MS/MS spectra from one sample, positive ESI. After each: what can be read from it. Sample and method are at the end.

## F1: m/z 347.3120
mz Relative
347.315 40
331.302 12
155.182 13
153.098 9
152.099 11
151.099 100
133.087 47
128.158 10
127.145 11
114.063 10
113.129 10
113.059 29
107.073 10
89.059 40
Best ion formula, uncertain: C20H43O4+. This scan alone may not settle the call. Much of the strong signal is not assigned to this ion. Observed at 7.4 min.

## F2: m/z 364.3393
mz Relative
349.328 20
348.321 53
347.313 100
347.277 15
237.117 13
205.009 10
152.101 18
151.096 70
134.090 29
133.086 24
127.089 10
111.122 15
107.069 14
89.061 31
Best ion formula, uncertain: C20H46NO4+. Another ion of the same compound would help confirm this. (p = 0.68). Observed at 7.4 min.
Peak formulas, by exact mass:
107.069 C4H11O3+
151.096 C6H15O4+
347.313 C20H43O4+ (NH3 lost)

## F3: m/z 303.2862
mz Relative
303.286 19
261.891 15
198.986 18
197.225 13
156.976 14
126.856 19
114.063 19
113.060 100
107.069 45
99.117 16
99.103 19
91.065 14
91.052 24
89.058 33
Best ion formula, uncertain: C18H39O3+. This scan alone may not settle the call. Observed at 7.4 min.

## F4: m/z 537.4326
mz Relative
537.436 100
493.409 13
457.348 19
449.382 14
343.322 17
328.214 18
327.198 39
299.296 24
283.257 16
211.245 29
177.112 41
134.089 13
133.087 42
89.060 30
C29H61O8+; most likely C29H60O8 as [M+H]+. No structure assigned. Class: Organooxygen compounds. This scan alone may not settle the call. (p = 0.91). Observed at 7.6 min.
Peak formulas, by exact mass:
299.296 C19H39O2+
327.198 C14H31O8+
343.322 C21H43O3+
449.382 C25H53O6+ (C4H8O2 lost)
457.348 C26H49O6+ (C3H12O2 lost)
493.409 C27H57O7+ (C2H4O lost)
537.436 precursor
Chance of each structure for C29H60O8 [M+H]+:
26% CCCCCCCCCCCCCCCOCCOCCOCCOCCOCCOCCOCCO
74% none of these

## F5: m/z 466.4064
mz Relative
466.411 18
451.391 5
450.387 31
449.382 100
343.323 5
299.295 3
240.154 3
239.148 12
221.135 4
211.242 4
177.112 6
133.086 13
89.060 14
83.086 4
[M+NH4]+ of C25H52O6; a weak lead is CCCCCCCCCCCCCCCOCCOCCOCCOCCOCCO or something close to it. (p = 0.56). Observed at 7.7 min.
Peak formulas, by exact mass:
211.242 C15H31+
239.148 C10H23O6+
449.382 C25H53O6+ (NH3 lost)
466.411 precursor
Chance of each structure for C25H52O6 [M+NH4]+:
56% CCCCCCCCCCCCCCCOCCOCCOCCOCCOCCO
44% none of these

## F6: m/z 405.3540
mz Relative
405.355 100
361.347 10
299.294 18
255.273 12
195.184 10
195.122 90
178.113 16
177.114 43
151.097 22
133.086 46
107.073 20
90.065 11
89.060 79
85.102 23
[M+H]+ of C23H48O5; a weak lead is 2-[2-[2-(2-pentadecoxyethoxy)ethoxy]ethoxy]ethanol, CCCCCCCCCCCCCCCOCCOCCOCCOCCO or something close to it. Class: Organooxygen compounds. (p = 0.61). Observed at 7.7 min.
Peak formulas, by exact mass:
85.102 C6H13+
151.097 C6H15O4+
195.122 C8H19O5+
299.294 C19H39O2+
405.355 precursor
Chance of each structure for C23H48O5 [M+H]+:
61% 2-[2-[2-(2-pentadecoxyethoxy)ethoxy]ethoxy]ethanol, CCCCCCCCCCCCCCCOCCOCCOCCOCCO
39% none of these

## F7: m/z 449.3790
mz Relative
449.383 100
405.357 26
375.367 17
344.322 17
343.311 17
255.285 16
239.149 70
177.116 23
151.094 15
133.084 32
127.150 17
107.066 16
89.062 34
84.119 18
Best ion formula, uncertain: C25H53O6+. This scan alone may not settle the call. Much of the strong signal is not assigned to this ion. Observed at 7.7 min.

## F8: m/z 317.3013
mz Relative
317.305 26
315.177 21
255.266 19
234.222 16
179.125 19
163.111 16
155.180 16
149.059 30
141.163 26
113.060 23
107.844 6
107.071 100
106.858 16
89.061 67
C19H41O3+; most likely C19H40O3 as [M+H]+. No structure assigned. This scan alone may not settle the call. (p = 0.78). Observed at 7.8 min.
Peak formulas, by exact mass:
107.071 C4H11O3+
141.163 C10H21+
155.180 C11H23+
255.266 C17H35O+ (C2H6O2 lost)
317.305 precursor
Chance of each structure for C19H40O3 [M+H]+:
35% 2-(2-pentadecoxyethoxy)ethanol, CCCCCCCCCCCCCCCOCCOCCO
3% 2-[2-(3,7,11-trimethyldodecoxy)ethoxy]ethanol, CC(C)CCCC(C)CCCC(C)CCOCCOCCO
62% none of these

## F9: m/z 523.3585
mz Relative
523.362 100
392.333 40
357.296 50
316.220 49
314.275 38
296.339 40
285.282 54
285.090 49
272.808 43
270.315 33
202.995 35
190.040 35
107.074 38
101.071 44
Best ion formula, uncertain: C28H52NaO7+. Another ion of the same compound would help confirm this. Observed at 7.8 min.

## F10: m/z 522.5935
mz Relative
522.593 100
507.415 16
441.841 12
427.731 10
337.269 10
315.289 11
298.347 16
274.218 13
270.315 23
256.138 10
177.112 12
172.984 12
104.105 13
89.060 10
Best ion formula, uncertain: C36H76N+. This scan alone may not settle the call. Observed at 7.9 min.

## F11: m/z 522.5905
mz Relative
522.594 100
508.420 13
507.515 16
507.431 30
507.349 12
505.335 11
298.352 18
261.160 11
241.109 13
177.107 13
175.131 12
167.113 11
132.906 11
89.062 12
Best ion formula, uncertain: C36H76N+. This scan alone may not settle the call. Much of the strong signal is not assigned to this ion. Observed at 8.0 min.

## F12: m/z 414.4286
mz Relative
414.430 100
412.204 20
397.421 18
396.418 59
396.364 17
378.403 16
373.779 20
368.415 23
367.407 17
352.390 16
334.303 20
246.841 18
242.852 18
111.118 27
Best ion formula, uncertain: C26H56NO2+. This scan alone may not settle the call. Observed at 8.1 min.

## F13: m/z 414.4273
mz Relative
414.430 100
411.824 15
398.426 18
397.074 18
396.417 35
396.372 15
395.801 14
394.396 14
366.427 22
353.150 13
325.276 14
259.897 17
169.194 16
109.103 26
Best ion formula, uncertain: C26H56NO2+. This scan alone may not settle the call. Observed at 8.1 min.

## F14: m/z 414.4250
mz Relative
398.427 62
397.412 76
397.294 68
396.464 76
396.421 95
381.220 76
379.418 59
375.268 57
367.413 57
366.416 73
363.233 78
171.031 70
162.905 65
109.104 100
Best ion formula, uncertain: C26H56NO2+. This scan alone may not settle the call. Observed at 8.1 min.

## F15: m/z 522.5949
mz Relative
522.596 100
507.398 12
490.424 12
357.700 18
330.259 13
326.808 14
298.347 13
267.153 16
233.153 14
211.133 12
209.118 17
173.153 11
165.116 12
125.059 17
Best ion formula, uncertain: C36H76N+. This scan alone may not settle the call. Much of the strong signal is not assigned to this ion. Observed at 8.3 min.

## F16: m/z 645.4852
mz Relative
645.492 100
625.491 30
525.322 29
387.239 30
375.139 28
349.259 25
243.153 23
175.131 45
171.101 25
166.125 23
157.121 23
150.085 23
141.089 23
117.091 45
Best ion formula, uncertain: C36H67O9+. The selected precursor is its M+2 isotope peak. Observed at 8.3 min.

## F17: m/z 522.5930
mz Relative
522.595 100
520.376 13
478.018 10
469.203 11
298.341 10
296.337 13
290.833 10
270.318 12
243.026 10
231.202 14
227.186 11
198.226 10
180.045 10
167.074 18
Best ion formula, uncertain: C36H76N+. This scan alone may not settle the call. Observed at 8.3 min.

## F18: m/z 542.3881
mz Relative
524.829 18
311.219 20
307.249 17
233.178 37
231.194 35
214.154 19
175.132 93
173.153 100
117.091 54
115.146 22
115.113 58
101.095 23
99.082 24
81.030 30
Fragments with one fitting formula: 115.146 C8H19+, 99.082 C6H11O+. No confident formula. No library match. Observed at 8.3 min.

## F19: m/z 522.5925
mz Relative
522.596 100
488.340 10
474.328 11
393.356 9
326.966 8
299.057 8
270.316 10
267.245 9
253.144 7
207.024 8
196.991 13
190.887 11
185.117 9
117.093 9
Best ion formula, uncertain: C36H76N+. This scan alone may not settle the call. Observed at 8.4 min.

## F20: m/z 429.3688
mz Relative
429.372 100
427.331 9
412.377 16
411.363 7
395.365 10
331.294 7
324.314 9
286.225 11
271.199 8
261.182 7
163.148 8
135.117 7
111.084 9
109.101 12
Best ion formula, uncertain: C29H49O2+. This scan alone may not settle the call. Observed at 8.6 min.

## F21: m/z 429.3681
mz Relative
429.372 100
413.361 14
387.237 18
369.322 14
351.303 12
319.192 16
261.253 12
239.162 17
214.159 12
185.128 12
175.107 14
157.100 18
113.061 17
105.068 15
Best ion formula, uncertain: C29H49O2+. This scan alone may not settle the call. Observed at 8.6 min.

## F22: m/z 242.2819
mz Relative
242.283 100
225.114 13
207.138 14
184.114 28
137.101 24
Best ion formula, uncertain: C16H36N+. This scan alone may not settle the call. Observed at 8.7 min.

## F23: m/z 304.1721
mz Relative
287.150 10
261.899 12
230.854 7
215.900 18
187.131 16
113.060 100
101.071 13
Fragments with one fitting formula: 101.071 C4H9N2O+. Ranked ion formulas (unconfirmed): C14H26NO6+ (55% of fragment height). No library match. Observed at 8.8 min.

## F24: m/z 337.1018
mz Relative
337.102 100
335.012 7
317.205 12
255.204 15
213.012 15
Best ion formula, uncertain: C18H18NaO5+. Another ion of the same compound would help confirm this. Observed at 9.0 min.

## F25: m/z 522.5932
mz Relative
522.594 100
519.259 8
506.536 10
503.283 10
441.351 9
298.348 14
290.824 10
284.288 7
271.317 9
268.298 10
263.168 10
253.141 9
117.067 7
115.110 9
The ion is C36H76N+. This scan alone may not settle the call. Observed at 9.2 min.

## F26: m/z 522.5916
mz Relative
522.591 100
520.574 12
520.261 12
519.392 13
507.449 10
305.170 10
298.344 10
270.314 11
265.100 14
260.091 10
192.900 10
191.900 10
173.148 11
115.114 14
Best ion formula, uncertain: C36H76N+. This scan alone may not settle the call. Observed at 9.2 min.

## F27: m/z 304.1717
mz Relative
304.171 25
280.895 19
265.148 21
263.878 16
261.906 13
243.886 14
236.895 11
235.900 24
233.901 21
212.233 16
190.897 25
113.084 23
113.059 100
Best ion formula, uncertain: C14H26NO6+. This scan alone may not settle the call. Much of the strong signal is not assigned to this ion. Observed at 9.3 min.

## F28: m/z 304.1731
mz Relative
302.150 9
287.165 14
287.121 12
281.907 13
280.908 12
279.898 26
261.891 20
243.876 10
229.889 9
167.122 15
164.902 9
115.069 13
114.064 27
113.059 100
Best ion formula, uncertain: C14H26NO6+. This scan alone may not settle the call. Much of the strong signal is not assigned to this ion. Observed at 9.3 min.

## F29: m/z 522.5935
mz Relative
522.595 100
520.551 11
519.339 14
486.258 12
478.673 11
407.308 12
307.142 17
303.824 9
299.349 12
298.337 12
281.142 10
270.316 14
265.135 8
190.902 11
Best ion formula, uncertain: C36H76N+. This scan alone may not settle the call. Observed at 9.3 min.

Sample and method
Organism or sample type: Homo sapiens
Acquired on: maXis
Sample metadata: clinical group: healthy; method: reverse phase C18, positive ESI, Maxis Impact II; time: Week 3; material: skin swab, armpit
Data set: Lululemon clothes study
Tags: clothes, beauty
Repository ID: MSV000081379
